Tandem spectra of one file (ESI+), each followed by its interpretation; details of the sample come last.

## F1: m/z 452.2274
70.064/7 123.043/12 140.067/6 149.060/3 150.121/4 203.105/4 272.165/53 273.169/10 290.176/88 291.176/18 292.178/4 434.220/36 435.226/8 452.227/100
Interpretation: Fragments: 290.176 C17H24NO3+, 272.165 C17H22NO2+, 203.105 C13H15O2+. Likely formula C23H33NO8 ([M+H]+, ion C23H34NO8+). tR 1.9 min.

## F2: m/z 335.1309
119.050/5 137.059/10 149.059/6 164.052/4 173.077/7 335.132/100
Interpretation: Tentative composition C12H24NaO9+. Possibly formed in the source. tR 0.4 min.

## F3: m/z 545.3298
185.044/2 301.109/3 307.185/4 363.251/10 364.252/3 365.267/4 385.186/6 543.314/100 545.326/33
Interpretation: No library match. Formula: undetermined. tR 4.5 min.

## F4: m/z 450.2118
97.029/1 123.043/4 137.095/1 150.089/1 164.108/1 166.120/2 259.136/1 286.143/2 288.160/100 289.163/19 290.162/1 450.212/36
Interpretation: Likely formula C23H31NO8 ([M+H]+, ion C23H32NO8+). tR 2.6 min.

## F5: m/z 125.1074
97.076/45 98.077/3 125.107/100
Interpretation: Ion formula C7H13N2+; adduct and structure open. tR 0.4 min.

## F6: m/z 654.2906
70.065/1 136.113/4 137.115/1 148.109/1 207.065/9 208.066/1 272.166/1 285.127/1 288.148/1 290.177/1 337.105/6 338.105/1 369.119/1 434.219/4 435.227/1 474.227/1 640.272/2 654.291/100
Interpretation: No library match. Formula: undetermined. Mass differences fit C6H12O6 to 474.227. Small ions: 70.065 C4H8N+. tR 4.1 min.

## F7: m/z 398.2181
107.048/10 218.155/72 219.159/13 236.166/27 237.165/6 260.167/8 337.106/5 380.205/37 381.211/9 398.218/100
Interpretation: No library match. Formula: undetermined. Mass differences fit H2O to 380.205, C6H12O6 to 218.155. tR 0.7 min.

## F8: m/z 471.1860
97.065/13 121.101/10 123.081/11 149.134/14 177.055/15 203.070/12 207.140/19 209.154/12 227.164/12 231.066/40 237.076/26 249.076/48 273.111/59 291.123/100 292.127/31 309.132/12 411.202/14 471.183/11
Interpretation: Assigned ions: 291.123 C16H19O5+, 273.111 C16H17O4+. Tentative composition C22H31O11+. tR 3.6 min.

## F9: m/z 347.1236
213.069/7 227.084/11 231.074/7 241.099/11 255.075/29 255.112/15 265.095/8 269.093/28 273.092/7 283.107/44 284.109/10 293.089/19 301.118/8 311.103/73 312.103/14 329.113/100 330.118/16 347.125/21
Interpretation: Fragment formulas: 329.113 C17H17N2O5+, 311.103 C17H15N2O4+, 301.118 C16H17N2O4+, 283.107 C16H15N2O3+, 269.093 C15H13N2O3+, 255.112 C15H15N2O2+. Likely formula C17H18N2O6 ([M+H]+, ion C17H19N2O6+). tR 3.9 min.
Ranked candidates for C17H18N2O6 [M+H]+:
20% O=Cc1cc(CCC(=O)O)c(Cc2[nH]c(C=O)cc2CCC(=O)O)[nH]1
80% something else

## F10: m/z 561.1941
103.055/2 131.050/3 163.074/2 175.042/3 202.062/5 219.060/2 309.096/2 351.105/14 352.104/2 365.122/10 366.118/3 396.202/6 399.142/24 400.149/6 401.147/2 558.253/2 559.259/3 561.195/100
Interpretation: Tentatively COc1cc(C(OC2OC(CO)C(O)C(O)C2O)C(CO)Oc2ccc(C=CCO)cc2OC)ccc1O or a related isomer (C26H34O12, [M+Na]+). Another ion of the same compound would help confirm this. tR 3.3 min.

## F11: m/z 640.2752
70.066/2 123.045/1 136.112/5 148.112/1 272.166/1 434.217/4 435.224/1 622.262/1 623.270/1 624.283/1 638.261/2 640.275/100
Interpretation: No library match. Formula: undetermined. Mass differences fit H2O to 622.262. Small ions: 136.112 C9H14N+, 123.045 C7H7O2+, 70.066 C4H8N+. Commonly read as 70.066 (proline immonium), though other structures fit. tR 3.8 min.

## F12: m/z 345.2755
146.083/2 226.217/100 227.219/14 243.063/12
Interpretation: Tentatively CCCCCCCCCCCC(=O)NCCN(CCO)CC(=O)O or a related isomer (C18H36N2O4, [M+H]+). tR 5.6 min.
Ranked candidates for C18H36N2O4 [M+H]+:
51% CCCCCCCCCCCC(=O)NCCN(CCO)CC(=O)O
49% something else

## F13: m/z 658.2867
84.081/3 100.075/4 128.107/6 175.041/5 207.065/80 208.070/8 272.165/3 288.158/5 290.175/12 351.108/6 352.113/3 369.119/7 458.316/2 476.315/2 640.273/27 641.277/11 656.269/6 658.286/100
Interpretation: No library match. Formula: undetermined. Mass differences fit H2O to 640.273. Small ions: 128.107 C7H14NO+. tR 4.0 min.

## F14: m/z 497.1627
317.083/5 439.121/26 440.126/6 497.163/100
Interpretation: Likely formula C21H30O12 ([M+Na]+, ion C21H30NaO12+). tR 0.8 min.

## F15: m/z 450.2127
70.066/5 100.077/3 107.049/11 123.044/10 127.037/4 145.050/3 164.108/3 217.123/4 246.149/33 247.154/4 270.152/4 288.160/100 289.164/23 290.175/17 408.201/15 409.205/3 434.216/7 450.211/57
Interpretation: Likely formula C23H31NO8 ([M+H]+, ion C23H32NO8+). tR 1.1 min.

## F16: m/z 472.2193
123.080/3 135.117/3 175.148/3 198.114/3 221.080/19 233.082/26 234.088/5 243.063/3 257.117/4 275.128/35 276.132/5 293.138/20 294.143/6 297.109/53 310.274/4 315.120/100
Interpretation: Ion formula C22H34NO10+; adduct and structure open. Another ion of the same compound would help confirm this. Much of the strong signal is not assigned to this ion. tR 4.2 min.

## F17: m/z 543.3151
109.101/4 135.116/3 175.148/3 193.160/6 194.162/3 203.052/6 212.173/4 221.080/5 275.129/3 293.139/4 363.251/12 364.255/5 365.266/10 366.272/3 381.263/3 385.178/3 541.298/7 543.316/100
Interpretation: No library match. Formula: undetermined. Mass differences fit C6H10O5 to 381.263, C6H12O6 to 363.251. Small ions: 135.116 C10H15+, 109.101 C8H13+. tR 4.5 min.

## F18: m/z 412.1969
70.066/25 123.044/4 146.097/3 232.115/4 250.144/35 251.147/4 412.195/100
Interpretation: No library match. Formula: undetermined. Mass differences fit C6H10O5 to 250.144. Small ions: 123.044 C7H7O2+. tR 1.0 min.

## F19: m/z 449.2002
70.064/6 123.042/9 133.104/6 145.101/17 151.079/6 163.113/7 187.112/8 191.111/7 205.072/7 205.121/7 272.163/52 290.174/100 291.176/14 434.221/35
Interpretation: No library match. Formula: undetermined. Small ions: 145.101 C11H13+, 70.064 C4H8N+. tR 1.9 min.

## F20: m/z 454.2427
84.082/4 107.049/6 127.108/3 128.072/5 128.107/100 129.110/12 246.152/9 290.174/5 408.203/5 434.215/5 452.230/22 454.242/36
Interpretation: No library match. Formula candidates: C23H36NO8+, score 0.27. Small ions: 107.049 C7H7O+. tR 1.2 min.

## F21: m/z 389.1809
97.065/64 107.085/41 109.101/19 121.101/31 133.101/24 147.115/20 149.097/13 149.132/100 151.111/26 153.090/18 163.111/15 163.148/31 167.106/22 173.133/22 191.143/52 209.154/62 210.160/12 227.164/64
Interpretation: Assigned ions: 227.164 C13H23O3+, 149.132 C11H17+, 97.065 C6H9O+. Tentative composition C18H29O9+. tR 3.5 min.

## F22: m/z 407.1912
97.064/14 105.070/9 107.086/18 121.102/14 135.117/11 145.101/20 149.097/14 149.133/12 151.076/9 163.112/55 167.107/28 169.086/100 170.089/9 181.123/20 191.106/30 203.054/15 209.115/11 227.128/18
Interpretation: Fragment formulas: 191.106 C12H15O2+, 181.123 C11H17O2+, 169.086 C9H13O3+, 167.107 C10H15O2+, 163.112 C11H15O+, 145.101 C11H13+. Likely formula C18H30O10 ([M+H]+, ion C18H31O10+). tR 3.5 min.

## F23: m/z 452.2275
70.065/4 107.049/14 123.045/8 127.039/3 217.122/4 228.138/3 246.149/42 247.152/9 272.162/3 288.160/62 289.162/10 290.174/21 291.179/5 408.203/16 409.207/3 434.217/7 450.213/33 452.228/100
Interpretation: Assigned ions: 408.203 C21H30NO7+, 290.174 C17H24NO3+, 288.160 C17H22NO3+, 246.149 C15H20NO2+. Likely formula C23H33NO8 ([M+H]+, ion C23H34NO8+). tR 1.1 min.

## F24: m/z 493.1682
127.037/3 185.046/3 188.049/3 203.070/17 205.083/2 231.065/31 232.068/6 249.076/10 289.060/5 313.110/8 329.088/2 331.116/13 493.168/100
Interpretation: Tentative composition C22H30NaO11+. Another ion of the same compound would help confirm this. tR 3.6 min.

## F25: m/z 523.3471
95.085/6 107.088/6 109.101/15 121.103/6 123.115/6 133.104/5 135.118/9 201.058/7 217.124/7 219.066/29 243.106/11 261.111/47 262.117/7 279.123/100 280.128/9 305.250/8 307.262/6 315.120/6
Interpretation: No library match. Formula: undetermined. Small ions: 109.101 C8H13+, 95.085 C7H11+. tR 4.6 min.

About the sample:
Source given for the study: food metagenome
Mass spectrometer: maXis
Extract: ethanol-water
Material: food
Method: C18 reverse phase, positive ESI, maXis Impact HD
Data set: GFOP - Food - Plate1-26;28
Tags: Food, Global FoodOmics, GFOP, Beverage
